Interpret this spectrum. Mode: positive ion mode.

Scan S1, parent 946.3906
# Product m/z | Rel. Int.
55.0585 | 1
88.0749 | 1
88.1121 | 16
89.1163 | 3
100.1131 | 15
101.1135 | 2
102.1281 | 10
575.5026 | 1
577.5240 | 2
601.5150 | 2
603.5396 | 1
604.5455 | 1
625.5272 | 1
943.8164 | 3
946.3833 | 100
By mass alone: 102.1281 C6H16N+, 100.1131 C6H14N+, 88.1121 C5H14N+, 88.0749 C4H10NO+. Eluted at 10.4 min.

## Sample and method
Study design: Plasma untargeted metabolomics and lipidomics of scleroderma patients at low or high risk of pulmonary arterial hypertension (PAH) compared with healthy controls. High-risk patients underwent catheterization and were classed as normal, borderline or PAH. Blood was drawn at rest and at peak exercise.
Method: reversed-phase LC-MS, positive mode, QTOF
Run type: pooled QC
Title: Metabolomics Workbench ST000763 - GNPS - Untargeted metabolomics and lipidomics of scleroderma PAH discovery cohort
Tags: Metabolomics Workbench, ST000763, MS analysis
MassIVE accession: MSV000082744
